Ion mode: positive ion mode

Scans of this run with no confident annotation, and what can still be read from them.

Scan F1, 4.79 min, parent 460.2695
above 50% of base peak	119.0858
15-50%	135.0807
below 15%	69.0338 / 83.0493 / 85.0285 / 107.0857 / 111.0442 / 120.0891 / 129.0549 / 133.0651 / 136.0842 / 147.0655 / 165.0913 / 281.1384 / 415.2115
ID: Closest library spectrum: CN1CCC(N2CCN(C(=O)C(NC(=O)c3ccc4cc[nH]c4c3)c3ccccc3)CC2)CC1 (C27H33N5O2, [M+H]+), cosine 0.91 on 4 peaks; too weak to name it. No formula scored well. Fragments with one fitting formula: 135.0807 C9H11O+, 119.0858 C9H11+.

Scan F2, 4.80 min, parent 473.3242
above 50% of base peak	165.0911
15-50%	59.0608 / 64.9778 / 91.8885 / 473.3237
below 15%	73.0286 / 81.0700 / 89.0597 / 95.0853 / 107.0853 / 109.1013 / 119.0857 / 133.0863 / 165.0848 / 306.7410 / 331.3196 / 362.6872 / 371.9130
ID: Tentatively trihydroxycholestanoic acid, CC(CCCC(C)C1CCC2C3C(O)CC4CC(O)CCC4(C)C3CC(O)C12C)C(=O)O or a related isomer (C27H46O5, [M+Na]+). This ion alone may not settle the call. Estimated probability 0.62.
Peak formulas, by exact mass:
  473.3237 = precursor
  165.0911 = C10H13O2+
  119.0857 = C9H11+
  109.1013 = C8H13+
  107.0853 = C8H11+
  95.0853 = C7H11+
  81.0700 = C6H9+
  73.0286 = C3H5O2+

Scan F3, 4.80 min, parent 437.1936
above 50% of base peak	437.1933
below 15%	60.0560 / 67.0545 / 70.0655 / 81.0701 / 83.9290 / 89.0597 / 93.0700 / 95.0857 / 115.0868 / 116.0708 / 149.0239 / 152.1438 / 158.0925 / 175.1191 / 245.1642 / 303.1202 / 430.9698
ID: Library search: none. Ranked ion formulas (unconfirmed): C22H25N6O4+ (81% of fragment height). Fragments with one fitting formula: 158.0925 C6H12N3O2+, 152.1438 C10H18N+, 116.0708 C5H10NO2+, 115.0868 C5H11N2O+, 95.0857 C7H11+, 93.0700 C7H9+, 89.0597 C4H9O2+, 81.0701 C6H9+, 70.0655 C4H8N+, 67.0545 C5H7+. Possible markers: 89.0597 (polyethylene glycol unit), 70.0655 (proline immonium).

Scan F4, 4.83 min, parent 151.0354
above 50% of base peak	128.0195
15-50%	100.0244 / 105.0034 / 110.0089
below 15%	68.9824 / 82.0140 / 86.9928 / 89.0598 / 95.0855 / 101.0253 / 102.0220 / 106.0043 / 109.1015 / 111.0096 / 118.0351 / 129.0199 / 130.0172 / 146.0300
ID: Reads as magnesium adduct ion (MgC5H7N2O2+). Estimated probability 0.79.

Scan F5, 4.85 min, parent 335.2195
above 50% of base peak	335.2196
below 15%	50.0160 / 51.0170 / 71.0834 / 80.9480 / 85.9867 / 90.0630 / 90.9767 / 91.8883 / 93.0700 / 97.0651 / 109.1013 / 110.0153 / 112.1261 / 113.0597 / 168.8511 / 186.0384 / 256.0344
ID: Tentative composition C18H32NaO4+. This scan alone may not settle the call.

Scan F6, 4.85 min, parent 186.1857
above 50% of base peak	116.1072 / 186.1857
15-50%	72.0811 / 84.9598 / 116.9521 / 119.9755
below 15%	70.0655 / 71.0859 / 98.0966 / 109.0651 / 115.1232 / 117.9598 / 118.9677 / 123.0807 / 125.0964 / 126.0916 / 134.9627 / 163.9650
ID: Ion C11H24NO+, likely [M+H]+ of C11H23NO; structure open.

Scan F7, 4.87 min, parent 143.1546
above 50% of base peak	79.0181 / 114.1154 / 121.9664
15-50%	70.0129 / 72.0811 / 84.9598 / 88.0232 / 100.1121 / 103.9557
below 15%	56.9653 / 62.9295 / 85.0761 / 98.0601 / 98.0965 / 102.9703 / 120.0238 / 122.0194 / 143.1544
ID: Ion C8H19N2+, likely [M+H]+ of C8H18N2; structure open. Some main peaks are unassigned, so the spectrum may be mixed.

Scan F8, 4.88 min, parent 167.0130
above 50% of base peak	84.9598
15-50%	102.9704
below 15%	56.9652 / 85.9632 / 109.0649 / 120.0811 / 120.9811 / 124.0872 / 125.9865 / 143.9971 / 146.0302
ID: Likely inorganic or metal-containing ion. Estimated probability 0.80.

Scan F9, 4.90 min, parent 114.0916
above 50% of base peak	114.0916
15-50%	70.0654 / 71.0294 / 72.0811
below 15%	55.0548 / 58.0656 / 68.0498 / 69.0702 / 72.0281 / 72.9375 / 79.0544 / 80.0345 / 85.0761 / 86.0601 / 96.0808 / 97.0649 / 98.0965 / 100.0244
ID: Ion C6H12NO+, likely [M+H]+ of C6H11NO; structure open. Estimated probability 0.86.
Possible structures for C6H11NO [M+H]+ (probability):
  3-iminohexan-2-one, CCCC(=N)C(C)=O (8%)
  2-Acetylpyrrolidine, CC(=O)C1CCCN1 (5%)
  5-iminohexan-2-one, CC(=N)CCC(C)=O (3%)
  none of these (84%)
Peak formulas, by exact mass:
  114.0916 = precursor
  97.0649 = C6H9O+ (loss of NH3)
  96.0808 = C6H10N+ (loss of H2O)
  86.0601 = C4H8NO+ (loss of C2H4)
  79.0544 = C6H7+ (loss of H2O + NH3)
  72.0811 = C4H10N+ (loss of C2H2O)
  70.0654 = C4H8N+ (loss of C2H4O)
  69.0702 = C5H9+ (loss of CH3NO)
  68.0498 = C4H6N+ (loss of C2H6O)
  58.0656 = C3H8N+ (loss of C3H4O)
  55.0548 = C4H7+ (loss of C2H5NO)

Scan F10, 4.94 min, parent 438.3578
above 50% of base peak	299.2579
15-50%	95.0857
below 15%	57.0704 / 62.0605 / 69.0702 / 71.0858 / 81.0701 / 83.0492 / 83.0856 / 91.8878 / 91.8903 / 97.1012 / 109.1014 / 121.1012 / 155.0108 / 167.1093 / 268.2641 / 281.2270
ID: Tentative composition C26H48NO4+. This scan alone may not settle the call. Estimated probability 0.83.
Possible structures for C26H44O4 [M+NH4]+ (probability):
  Obeticholic acid, CCC1C(O)C2C3CCC(C(C)CCC(=O)O)C3(C)CCC2C2(C)CCC(O)CC12 (7%)
  CC(CC(C)C1CCC2C3C(O)C(C)C4CC(O)CCC4(C)C3CCC12C)C(=O)O (3%)
  none of these (90%)
Peak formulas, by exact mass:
  299.2579 = C18H35O3+ (loss of C8H13NO)
  268.2641 = C17H34NO+ (loss of C9H14O3)
  121.1012 = C9H13+
  109.1014 = C8H13+
  97.1012 = C7H13+
  95.0857 = C7H11+
  83.0856 = C6H11+
  83.0492 = C5H7O+
  81.0701 = C6H9+
  71.0858 = C5H11+
  69.0702 = C5H9+
  62.0605 = C2H8NO+
  57.0704 = C4H9+

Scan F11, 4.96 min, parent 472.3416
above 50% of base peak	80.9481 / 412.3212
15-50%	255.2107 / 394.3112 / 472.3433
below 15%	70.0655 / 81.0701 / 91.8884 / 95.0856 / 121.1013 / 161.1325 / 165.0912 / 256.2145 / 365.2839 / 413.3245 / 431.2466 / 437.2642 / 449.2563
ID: Composition C29H46NO4+; not identified further.

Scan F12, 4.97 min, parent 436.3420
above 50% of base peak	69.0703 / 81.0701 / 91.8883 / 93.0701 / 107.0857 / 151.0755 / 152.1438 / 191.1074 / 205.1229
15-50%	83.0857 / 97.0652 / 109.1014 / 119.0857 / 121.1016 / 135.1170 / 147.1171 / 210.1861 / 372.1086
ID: Tentative composition C26H46NO4+. Estimated probability 0.84.
Possible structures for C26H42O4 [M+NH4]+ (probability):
  Maxacalcitol, C=C1C(=CC=C2CCCC3(C)C2CCC3C(C)OCCC(C)(C)O)CC(O)CC1O (26%)
  C=CC(C)(CCC1C(=C)CC(OC(=O)CC)C2C(C)(C)CCCC12C)OC(=O)CC (8%)
  C=C1C(=CC=C2CCCC3(C)C2CCC3C(C)COCC(C)(C)O)CC(O)CC1O (7%)
  none of these (59%)
Peak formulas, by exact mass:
  210.1861 = C13H24NO+
  205.1229 = C13H17O2+
  191.1074 = C12H15O2+
  152.1438 = C10H18N+
  151.0755 = C9H11O2+
  147.1171 = C11H15+
  135.1170 = C10H15+
  121.1016 = C9H13+
  119.0857 = C9H11+
  109.1014 = C8H13+
  107.0857 = C8H11+
  97.0652 = C6H9O+
  93.0701 = C7H9+
  83.0857 = C6H11+
  81.0701 = C6H9+
  69.0703 = C5H9+

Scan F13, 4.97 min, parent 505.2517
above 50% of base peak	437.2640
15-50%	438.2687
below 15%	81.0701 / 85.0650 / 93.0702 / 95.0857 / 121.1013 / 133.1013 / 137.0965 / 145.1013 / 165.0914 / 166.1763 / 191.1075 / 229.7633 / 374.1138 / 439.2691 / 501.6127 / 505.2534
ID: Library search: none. No formula scored well. Fragments with one fitting formula: 165.0914 C10H13O2+, 145.1013 C11H13+, 137.0965 C9H13O+, 133.1013 C10H13+, 121.1013 C9H13+, 95.0857 C7H11+, 93.0702 C7H9+, 85.0650 C5H9O+, 81.0701 C6H9+.

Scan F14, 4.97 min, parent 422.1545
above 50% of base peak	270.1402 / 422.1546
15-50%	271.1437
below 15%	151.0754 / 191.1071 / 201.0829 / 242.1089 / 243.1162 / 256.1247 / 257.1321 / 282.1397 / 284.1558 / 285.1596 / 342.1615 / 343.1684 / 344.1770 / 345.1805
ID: Tentatively CC(C)c1nc(N(C)S(C)(=O)=O)nc(-c2ccc(F)cc2)c1C=CC1OCCO1 or a related isomer (C20H24FN3O4S, [M+H]+). Estimated probability 0.52.
Peak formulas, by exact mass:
  422.1546 = precursor
  344.1770 = C19H23FN3O2+ (loss of CH2O2S)
  342.1615 = C19H21FN3O2+ (loss of CH4O2S)
  284.1558 = C17H19FN3+ (loss of C3H6O4S)
  270.1402 = C16H17FN3+ (loss of C4H8O4S)

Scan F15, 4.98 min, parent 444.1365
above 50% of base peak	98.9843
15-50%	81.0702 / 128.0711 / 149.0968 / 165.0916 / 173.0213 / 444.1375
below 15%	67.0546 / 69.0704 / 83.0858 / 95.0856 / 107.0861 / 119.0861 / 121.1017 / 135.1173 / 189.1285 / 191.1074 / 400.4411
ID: Tentatively CC(C)c1nc(N(C)S(C)(=O)=O)nc(-c2ccc(F)cc2)c1C=CC1OCCO1 or a related isomer (C20H24FN3O4S, [M+Na]+). This ion alone may not settle the call. Estimated probability 0.52.
Peak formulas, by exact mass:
  444.1375 = precursor
  173.0213 = C8H6NaO3+
  128.0711 = C6H10NO2+
  95.0856 = C7H11+
  83.0858 = C6H11+
  81.0702 = C6H9+
  69.0704 = C5H9+
  67.0546 = C5H7+

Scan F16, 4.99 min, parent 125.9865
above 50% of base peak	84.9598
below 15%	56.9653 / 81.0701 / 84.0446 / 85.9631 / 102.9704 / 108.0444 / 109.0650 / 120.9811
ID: Reads as calcium adduct ion (CaC3H4NO2+). Estimated probability 0.65.

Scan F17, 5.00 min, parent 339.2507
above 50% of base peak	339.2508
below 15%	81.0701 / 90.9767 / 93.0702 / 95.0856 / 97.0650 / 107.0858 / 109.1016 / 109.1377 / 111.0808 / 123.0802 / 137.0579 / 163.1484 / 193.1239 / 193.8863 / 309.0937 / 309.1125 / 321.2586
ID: Tentative composition C18H36NaO4+. This scan alone may not settle the call. Estimated probability 0.90.
Peak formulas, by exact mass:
  339.2508 = precursor
  163.1484 = C12H19+ (loss of C6H17NaO4)
  137.0579 = C6H10NaO2+
  123.0802 = C8H11O+
  111.0808 = C7H11O+
  109.1016 = C8H13+
  107.0858 = C8H11+
  97.0650 = C6H9O+
  95.0856 = C7H11+
  93.0702 = C7H9+
  81.0701 = C6H9+

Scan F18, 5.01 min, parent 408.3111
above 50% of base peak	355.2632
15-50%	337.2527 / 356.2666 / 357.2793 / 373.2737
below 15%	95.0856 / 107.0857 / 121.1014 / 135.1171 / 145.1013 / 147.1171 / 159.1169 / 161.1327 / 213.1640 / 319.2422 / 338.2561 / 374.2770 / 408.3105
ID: Tentatively 7alpha-hydroxy-3-oxo-5beta-cholan-24-oate, CC(CCC(=O)O)C1CCC2C3C(O)CC4CC(=O)CCC4(C)C3CCC12C or a related isomer (C24H38O4, [M+NH4]+). Estimated probability 0.69.
Possible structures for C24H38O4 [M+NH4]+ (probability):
  7alpha-hydroxy-3-oxo-5beta-cholan-24-oate, CC(CCC(=O)O)C1CCC2C3C(O)CC4CC(=O)CCC4(C)C3CCC12C (42%)
  12alpha-hydroxy-3-oxo-5beta-cholan-24-oate, CC(CCC(=O)O)C1CCC2C3CCC4CC(=O)CCC4(C)C3CC(O)C12C (24%)
  3beta-Hydroxy-11-oxo-5beta-cholan-24-oic Acid, CC(CCC(=O)O)C1CCC2C3CCC4CC(O)CCC4(C)C3C(=O)CC12C (6%)
  CC(CCC(=O)O)C1CCC2C3CC(=O)C4CC(O)CCC4(C)C3CCC12C (5%)
  none of these (23%)
Peak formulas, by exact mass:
  408.3105 = precursor
  373.2737 = C24H37O3+ (loss of H2O + NH3)
  355.2632 = C24H35O2+ (loss of 2 H2O + NH3)
  337.2527 = C24H33O+ (loss of H9NO3)
  319.2422 = C24H31+ (loss of H11NO4)
  213.1640 = C16H21+ (loss of C8H21NO4)
  161.1327 = C12H17+
  159.1169 = C12H15+
  147.1171 = C11H15+
  145.1013 = C11H13+
  135.1171 = C10H15+
  121.1014 = C9H13+
  107.0857 = C8H11+
  95.0856 = C7H11+

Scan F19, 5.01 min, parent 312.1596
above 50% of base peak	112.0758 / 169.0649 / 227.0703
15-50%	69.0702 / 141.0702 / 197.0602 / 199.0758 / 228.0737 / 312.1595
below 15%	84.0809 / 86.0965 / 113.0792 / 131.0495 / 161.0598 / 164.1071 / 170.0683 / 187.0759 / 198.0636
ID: Likely Piperettine, O=C(C=CC=CC=Cc1ccc2c(c1)OCO2)N1CCCCC1 (C19H21NO3, [M+H]+). Estimated probability 0.72.
Possible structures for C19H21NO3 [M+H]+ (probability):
  Piperettine, O=C(C=CC=CC=Cc1ccc2c(c1)OCO2)N1CCCCC1 (72%)
  none of these (28%)
Peak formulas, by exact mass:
  312.1595 = precursor
  227.0703 = C14H11O3+ (*C(=O)C=CC=CC=Cc1ccc2c(c1)OCO2)
  199.0758 = C13H11O2+ (*C=CC=CC=Cc1ccc2c(c1)OCO2)
  197.0602 = C13H9O2+ (loss of C6H13NO)
  169.0649 = C12H9O+ (loss of C7H13NO2)
  164.1071 = C10H14NO+ (*C=CC=CC(=O)N1CCCCC1)
  161.0598 = C10H9O2+ (loss of C9H13NO)
  141.0702 = C11H9+ (loss of C8H13NO3)
  131.0495 = C9H7O+ (loss of C10H15NO2)
  112.0758 = C6H10NO+ (*C(=O)N1CCCCC1)
  86.0965 = C5H12N+ (*N1CCCCC1)
  84.0809 = C5H10N+ tetrahydropyridinium (piperidine type)
  69.0702 = C5H9+

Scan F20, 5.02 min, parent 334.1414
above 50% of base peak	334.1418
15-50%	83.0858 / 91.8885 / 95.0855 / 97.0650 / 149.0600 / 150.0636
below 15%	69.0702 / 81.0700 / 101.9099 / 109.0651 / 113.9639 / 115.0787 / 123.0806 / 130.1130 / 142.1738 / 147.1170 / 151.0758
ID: Tentatively Piperettine, O=C(C=CC=CC=Cc1ccc2c(c1)OCO2)N1CCCCC1 (C19H21NO3, [M+Na]+). Class: Benzodioxoles. This ion alone may not settle the call. Estimated probability 0.67.
Peak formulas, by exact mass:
  334.1418 = precursor
  151.0758 = C9H11O2+ (loss of C10H10NNaO)
  149.0600 = C9H9O2+ (loss of C10H12NNaO)
  147.1170 = C11H15+ (loss of C8H6NNaO3)
  123.0806 = C8H11O+
  109.0651 = C7H9O+
  97.0650 = C6H9O+
  95.0855 = C7H11+
  83.0858 = C6H11+
  81.0700 = C6H9+
  69.0702 = C5H9+

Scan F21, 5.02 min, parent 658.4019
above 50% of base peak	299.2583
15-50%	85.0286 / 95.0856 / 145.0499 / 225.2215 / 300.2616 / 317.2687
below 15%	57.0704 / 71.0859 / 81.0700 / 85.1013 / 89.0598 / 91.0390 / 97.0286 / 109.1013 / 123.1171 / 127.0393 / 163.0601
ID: Tentative composition C30H60NO14+.
Peak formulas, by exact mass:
  317.2687 = C18H37O4+
  299.2583 = C18H35O3+
  225.2215 = C15H29O+
  163.0601 = C6H11O5+
  145.0499 = C6H9O4+
  127.0393 = C6H7O3+
  123.1171 = C9H15+
  109.1013 = C8H13+
  97.0286 = C5H5O2+
  95.0856 = C7H11+
  91.0390 = C3H7O3+
  89.0598 = C4H9O2+
  85.1013 = C6H13+
  85.0286 = C4H5O2+
  81.0700 = C6H9+
  71.0859 = C5H11+
  57.0704 = C4H9+

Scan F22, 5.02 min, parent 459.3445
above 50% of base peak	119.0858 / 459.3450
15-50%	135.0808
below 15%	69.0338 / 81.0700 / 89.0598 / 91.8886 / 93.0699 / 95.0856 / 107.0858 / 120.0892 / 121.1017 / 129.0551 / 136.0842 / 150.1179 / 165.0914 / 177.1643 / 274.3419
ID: Ion C27H48NaO4+, likely [M+Na]+ of C27H48O4; structure open. This ion alone may not settle the call. Estimated probability 0.82.
Peak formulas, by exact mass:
  459.3450 = precursor
  177.1643 = C13H21+
  165.0914 = C10H13O2+
  135.0808 = C9H11O+
  129.0551 = C6H9O3+
  119.0858 = C9H11+
  107.0858 = C8H11+
  93.0699 = C7H9+
  69.0338 = C4H5O+

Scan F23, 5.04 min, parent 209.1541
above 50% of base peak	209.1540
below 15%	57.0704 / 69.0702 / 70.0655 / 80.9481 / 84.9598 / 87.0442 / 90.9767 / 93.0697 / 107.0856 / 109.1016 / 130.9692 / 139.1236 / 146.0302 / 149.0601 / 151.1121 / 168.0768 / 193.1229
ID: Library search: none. No formula scored well. Fragments with one fitting formula: 151.1121 C10H15O+, 139.1236 C8H15N2+, 109.1016 C8H13+, 107.0856 C8H11+, 93.0697 C7H9+, 87.0442 C4H7O2+, 69.0702 C5H9+, 57.0704 C4H9+.

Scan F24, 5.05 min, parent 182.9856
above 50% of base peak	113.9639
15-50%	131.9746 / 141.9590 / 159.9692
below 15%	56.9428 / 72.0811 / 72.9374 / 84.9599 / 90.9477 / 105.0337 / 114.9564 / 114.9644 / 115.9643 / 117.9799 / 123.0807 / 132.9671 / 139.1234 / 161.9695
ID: Likely inorganic or metal-containing ion. Estimated probability 0.80.

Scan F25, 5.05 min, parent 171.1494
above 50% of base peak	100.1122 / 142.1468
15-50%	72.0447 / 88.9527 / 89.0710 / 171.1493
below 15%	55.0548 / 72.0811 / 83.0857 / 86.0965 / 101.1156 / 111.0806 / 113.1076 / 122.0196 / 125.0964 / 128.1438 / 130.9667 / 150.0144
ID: Ion C9H19N2O+, likely [M+H]+ of C9H18N2O; structure open. Estimated probability 0.83.
Peak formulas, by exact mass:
  171.1493 = precursor
  128.1438 = C8H18N+ (loss of HNCO)
  125.0964 = C8H13O+ (loss of CH6N2)
  113.1076 = C6H13N2+ (loss of C3H6O)
  111.0806 = C7H11O+ (loss of C2H8N2)
  100.1122 = C6H14N+ (loss of C3H5NO)
  89.0710 = C3H9N2O+ (loss of C6H10)
  86.0965 = C5H12N+ (loss of C4H7NO)
  83.0857 = C6H11+ (loss of C3H8N2O)
  72.0811 = C4H10N+ (loss of C5H9NO)
  72.0447 = C3H6NO+ (loss of C6H13N)
  55.0548 = C4H7+ (loss of C5H12N2O)
